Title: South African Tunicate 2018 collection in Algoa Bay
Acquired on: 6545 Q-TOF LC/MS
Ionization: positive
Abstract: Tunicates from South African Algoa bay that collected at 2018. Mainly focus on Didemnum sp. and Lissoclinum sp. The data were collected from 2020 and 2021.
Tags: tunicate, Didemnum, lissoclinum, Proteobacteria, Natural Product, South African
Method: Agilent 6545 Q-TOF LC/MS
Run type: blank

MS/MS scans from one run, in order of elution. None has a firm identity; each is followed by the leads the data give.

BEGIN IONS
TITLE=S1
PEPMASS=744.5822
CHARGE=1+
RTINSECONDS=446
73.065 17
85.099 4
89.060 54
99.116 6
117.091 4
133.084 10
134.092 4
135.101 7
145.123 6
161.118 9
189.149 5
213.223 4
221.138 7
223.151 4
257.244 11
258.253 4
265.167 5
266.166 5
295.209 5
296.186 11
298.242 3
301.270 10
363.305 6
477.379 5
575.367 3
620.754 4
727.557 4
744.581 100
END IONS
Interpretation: Likely formula C38H78O12 ([M+NH4]+, ion C38H82NO12+). Confidence 0.74.
Peak formulas, by exact mass: 744.581: C38H82NO12+ (precursor); 727.557: C38H79O12+; 363.305: C27H39+; 296.186: C16H26NO4+; 221.138: C10H21O5+; 189.149: C10H21O3+; 161.118: C8H17O3+; 145.123: C8H17O2+; 135.101: C6H15O3+; 117.091: C6H13O2+; 99.116: C7H15+; 89.060: C4H9O2+; 73.065: C4H9O+
Structure candidates for C38H78O12 [M+NH4]+, most likely first: 35% CCCCCCCCCCCCCCCCOCCOCCOCCOCCOCCOCCOCCOCCOCCOCCOCCO; 10% CCCCCCCCCCCCOCCOCCOCCOCCOCCOCCOCCOCCOCCOCCOCCOCCCC; 9% CCCCCCCCCCOCCOCCOCCOCCOCCOCCOCCOCCOCCOCCOCCOCCCCCC; 46% other

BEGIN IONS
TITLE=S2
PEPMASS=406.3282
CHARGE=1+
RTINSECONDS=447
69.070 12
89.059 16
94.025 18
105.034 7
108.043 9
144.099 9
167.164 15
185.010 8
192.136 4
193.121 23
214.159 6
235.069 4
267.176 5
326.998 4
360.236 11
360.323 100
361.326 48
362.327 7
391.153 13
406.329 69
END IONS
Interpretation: Ion formula probably C23H45NNaO3+. Another ion of the same compound would help confirm this. Confidence 0.52.
Peak formulas, by exact mass: 406.329: C23H45NNaO3+ (precursor); 360.323: C22H43NNaO+; 108.043: C4H7NNaO+; 105.034: C7H5O+; 69.070: C5H9+

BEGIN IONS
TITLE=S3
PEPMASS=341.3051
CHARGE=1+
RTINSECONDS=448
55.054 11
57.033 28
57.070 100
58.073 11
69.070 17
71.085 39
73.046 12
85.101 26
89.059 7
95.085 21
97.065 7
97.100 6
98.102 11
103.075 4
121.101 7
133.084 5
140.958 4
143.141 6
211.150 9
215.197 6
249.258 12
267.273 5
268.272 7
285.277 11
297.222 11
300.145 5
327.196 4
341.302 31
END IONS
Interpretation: Probably MG 18:0, C21H42O4, as [M+H-H2O]+. Confidence 0.75.
Peak formulas, by exact mass: 341.302: C21H41O3+ (precursor); 249.258: C18H33+; 121.101: C9H13+; 97.100: C7H13+; 97.065: C6H9O+; 95.085: C7H11+; 85.101: C6H13+; 71.085: C5H11+; 69.070: C5H9+; 57.070: C4H9+; 57.033: C3H5O+; 55.054: C4H7+

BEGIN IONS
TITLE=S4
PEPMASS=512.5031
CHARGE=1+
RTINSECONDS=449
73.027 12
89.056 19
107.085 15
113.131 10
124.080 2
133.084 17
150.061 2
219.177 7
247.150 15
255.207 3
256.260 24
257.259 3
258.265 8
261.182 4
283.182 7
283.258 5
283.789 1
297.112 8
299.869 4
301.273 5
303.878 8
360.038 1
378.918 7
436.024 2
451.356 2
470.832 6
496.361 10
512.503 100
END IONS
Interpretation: Ion formula probably C32H66NO3+. This scan alone may not settle the call.

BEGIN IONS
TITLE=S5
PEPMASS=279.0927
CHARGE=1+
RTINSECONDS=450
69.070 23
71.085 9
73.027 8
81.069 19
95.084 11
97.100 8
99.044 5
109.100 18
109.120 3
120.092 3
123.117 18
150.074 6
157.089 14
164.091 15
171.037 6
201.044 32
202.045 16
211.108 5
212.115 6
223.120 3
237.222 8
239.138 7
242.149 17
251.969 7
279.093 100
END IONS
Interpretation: Ion formula probably C18H16OP+.

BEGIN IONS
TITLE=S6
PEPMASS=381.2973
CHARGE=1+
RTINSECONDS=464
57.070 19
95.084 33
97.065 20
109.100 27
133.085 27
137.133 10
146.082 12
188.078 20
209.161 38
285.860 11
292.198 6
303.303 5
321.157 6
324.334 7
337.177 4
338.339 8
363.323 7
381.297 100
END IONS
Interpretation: Ion formula probably C21H42NaO4+. Another ion of the same compound would help confirm this.

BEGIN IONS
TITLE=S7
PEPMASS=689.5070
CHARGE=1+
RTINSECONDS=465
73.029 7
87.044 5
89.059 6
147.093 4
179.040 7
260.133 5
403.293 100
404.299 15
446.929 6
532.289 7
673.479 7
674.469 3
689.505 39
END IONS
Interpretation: By mass alone: 89.059 C4H9O2+, 73.029 C3H5O2+.

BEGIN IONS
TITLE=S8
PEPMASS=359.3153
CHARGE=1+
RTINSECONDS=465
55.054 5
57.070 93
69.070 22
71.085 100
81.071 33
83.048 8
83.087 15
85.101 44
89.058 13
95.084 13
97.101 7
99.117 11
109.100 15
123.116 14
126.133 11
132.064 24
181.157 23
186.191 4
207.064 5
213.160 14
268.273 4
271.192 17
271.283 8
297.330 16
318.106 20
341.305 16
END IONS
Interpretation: A weak lead: MG 18:0, C21H42O4, [M+H]+. Confidence 0.58.
Peak formulas, by exact mass: 341.305: C21H41O3+; 99.117: C7H15+; 97.101: C7H13+; 85.101: C6H13+; 81.071: C6H9+; 71.085: C5H11+; 69.070: C5H9+; 57.070: C4H9+; 55.054: C4H7+

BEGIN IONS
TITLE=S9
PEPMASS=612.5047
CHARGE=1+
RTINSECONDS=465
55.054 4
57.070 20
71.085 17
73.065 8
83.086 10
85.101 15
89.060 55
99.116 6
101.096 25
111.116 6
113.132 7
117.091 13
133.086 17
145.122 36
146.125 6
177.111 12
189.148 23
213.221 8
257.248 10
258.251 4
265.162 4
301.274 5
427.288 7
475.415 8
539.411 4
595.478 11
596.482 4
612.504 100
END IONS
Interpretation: [M+NH4]+ of C32H66O9; a weak lead is CCCCCCCCCCCCOCCOCCOCCOCCOCCOCCOCCOCCOCCCC or something close to it. Likely class: Organooxygen compounds. Confidence 0.62.
Peak formulas, by exact mass: 612.504: C32H70NO9+ (precursor); 595.478: C32H67O9+; 427.288: C20H43O9+; 301.274: C18H37O3+; 257.248: C16H33O2+; 213.221: C14H29O+; 189.148: C10H21O3+; 145.122: C8H17O2+; 117.091: C6H13O2+; 113.132: C8H17+; 101.096: C6H13O+; 99.116: C7H15+; 85.101: C6H13+; 83.086: C6H11+; 73.065: C4H9O+; 71.085: C5H11+; 57.070: C4H9+; 55.054: C4H7+
Structure candidates for C32H66O9 [M+NH4]+, most likely first: 62% CCCCCCCCCCCCOCCOCCOCCOCCOCCOCCOCCOCCOCCCC; 4% CCCCCCCCCCCCCCCCOCCOCCOCCOCCOCCOCCOCCOCCO; 34% other

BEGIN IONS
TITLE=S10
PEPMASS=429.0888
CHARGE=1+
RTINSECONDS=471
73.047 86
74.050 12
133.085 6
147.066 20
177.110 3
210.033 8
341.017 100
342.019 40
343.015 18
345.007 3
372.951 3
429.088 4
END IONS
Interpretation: Reads as siloxane background ion. Confidence 0.95.

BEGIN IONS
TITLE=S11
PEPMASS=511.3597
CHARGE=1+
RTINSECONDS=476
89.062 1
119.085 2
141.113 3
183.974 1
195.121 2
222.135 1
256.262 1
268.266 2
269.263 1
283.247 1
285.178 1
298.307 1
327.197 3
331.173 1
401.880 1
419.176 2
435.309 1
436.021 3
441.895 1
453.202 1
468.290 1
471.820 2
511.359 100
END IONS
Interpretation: By mass alone: 141.113 C6H13N4+, 119.085 C9H11+.

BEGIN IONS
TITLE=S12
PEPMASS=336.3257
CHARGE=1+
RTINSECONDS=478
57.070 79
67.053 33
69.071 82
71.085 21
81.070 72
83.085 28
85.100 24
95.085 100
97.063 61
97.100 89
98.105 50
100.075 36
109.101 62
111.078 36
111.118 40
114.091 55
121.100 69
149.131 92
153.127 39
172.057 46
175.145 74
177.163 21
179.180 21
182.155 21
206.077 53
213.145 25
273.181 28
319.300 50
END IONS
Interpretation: A weak lead: FA 22:2 amide, C22H41NO, [M+H]+.

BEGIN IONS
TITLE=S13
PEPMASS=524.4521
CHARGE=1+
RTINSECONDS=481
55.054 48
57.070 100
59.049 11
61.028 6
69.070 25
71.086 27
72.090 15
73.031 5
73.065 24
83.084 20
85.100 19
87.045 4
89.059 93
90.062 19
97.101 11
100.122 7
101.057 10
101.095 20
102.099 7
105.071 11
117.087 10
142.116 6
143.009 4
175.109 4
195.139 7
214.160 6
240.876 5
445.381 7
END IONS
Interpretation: Likely formula C28H58O7 ([M+NH4]+, ion C28H62NO7+). Confidence 0.70.
Peak formulas, by exact mass: 214.160: C15H20N+; 105.071: C8H9+; 101.095: C6H13O+; 97.101: C7H13+; 87.045: C4H7O2+; 73.065: C4H9O+; 71.086: C5H11+; 69.070: C5H9+; 61.028: C2H5O2+; 59.049: C3H7O+; 57.070: C4H9+; 55.054: C4H7+
Structure candidates for C28H58O7 [M+NH4]+, most likely first: 52% CCCCCCCCCCCCOCCOCCOCCOCCOCCOCCOCCCC; 4% CCCCCCCCCCCCCCCCOCCOCCOCCOCCOCCOCCO; 44% other

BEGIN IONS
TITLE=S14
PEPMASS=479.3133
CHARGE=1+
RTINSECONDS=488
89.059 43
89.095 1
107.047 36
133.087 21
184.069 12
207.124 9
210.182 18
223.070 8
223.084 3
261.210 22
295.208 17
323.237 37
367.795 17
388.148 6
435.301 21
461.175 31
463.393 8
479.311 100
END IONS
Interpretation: Ion formula probably C26H48KO5+. Another ion of the same compound would help confirm this.

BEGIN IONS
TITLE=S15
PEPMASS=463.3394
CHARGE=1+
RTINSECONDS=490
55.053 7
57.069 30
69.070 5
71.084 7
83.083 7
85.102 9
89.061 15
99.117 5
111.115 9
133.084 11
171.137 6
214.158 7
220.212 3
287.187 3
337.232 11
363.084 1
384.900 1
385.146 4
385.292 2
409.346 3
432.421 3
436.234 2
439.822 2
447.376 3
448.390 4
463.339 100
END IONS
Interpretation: Ion formula probably C26H48NaO5+. Another ion of the same compound would help confirm this.

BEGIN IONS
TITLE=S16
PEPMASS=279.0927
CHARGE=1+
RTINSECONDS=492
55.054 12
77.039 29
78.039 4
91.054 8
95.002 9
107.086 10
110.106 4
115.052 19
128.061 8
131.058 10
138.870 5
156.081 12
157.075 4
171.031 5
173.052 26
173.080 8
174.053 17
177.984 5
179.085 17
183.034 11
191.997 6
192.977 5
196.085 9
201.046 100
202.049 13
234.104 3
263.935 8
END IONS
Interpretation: [M+H]+ of C18H15OP; best candidate, uncertain: Triphenylphosphine oxide, O=P(c1ccccc1)(c1ccccc1)c1ccccc1.

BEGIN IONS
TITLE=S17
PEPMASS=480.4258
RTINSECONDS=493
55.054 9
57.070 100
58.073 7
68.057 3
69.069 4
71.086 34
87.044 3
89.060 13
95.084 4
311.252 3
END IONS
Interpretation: Likely formula C26H54O6 ([M+NH4]+, ion C26H58NO6+). This scan alone may not settle the call. Confidence 0.70.
Peak formulas, by exact mass: 71.086: C5H11+; 57.070: C4H9+; 55.054: C4H7+
Structure candidates for C26H54O6 [M+NH4]+, most likely first: 24% 2-[2-[2-[2-(2-hexadecoxyethoxy)ethoxy]ethoxy]ethoxy]ethanol, CCCCCCCCCCCCCCCCOCCOCCOCCOCCOCCO; 3% CCCCCCCCC(CCCCCC)COCCOCCOCCOCCOCCO; 73% other

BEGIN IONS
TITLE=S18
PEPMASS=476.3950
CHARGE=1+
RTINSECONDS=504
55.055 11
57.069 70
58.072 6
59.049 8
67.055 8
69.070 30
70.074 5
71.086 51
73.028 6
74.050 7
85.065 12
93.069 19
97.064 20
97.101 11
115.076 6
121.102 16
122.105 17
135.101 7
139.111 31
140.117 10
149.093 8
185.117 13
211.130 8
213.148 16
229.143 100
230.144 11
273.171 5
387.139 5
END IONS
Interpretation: [M+NH4]+ of C26H50O6; a weak lead is bis(2-hexoxyethyl) decanedioate, CCCCCCOCCOC(=O)CCCCCCCCC(=O)OCCOCCCCCC or something close to it. Confidence 0.52.
Peak formulas, by exact mass: 229.143: C12H21O4+; 213.148: C12H21O3+; 185.117: C10H17O3+; 139.111: C9H15O+; 135.101: C6H15O3+; 115.076: C6H11O2+; 97.101: C7H13+; 97.064: C6H9O+; 85.065: C5H9O+; 73.028: C3H5O2+; 71.086: C5H11+; 69.070: C5H9+; 67.055: C5H7+; 59.049: C3H7O+; 57.069: C4H9+

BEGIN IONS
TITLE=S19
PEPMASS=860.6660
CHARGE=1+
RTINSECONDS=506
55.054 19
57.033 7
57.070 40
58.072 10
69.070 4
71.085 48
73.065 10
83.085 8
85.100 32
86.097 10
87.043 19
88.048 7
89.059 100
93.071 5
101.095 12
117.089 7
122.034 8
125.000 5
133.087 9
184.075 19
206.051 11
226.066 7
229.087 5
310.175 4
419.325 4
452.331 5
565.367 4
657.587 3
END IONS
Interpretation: [M+NH4]+ of C44H90O14; a weak lead is CCCCCCCCCCCCCCCCCCOCCOCCOCCOCCOCCOCCOCCOCCOCCOCCOCCOCCOCCO or something close to it. Confidence 0.55.
Peak formulas, by exact mass: 452.331: C33H42N+; 184.075: C12H10NO+; 133.087: C6H13O3+; 101.095: C6H13O+; 89.059: C4H9O2+; 87.043: C4H7O2+; 85.100: C6H13+; 83.085: C6H11+; 73.065: C4H9O+; 71.085: C5H11+; 57.070: C4H9+; 57.033: C3H5O+; 55.054: C4H7+
Structure candidates for C44H90O14 [M+NH4]+, most likely first: 55% CCCCCCCCCCCCCCCCCCOCCOCCOCCOCCOCCOCCOCCOCCOCCOCCOCCOCCOCCO; 45% other
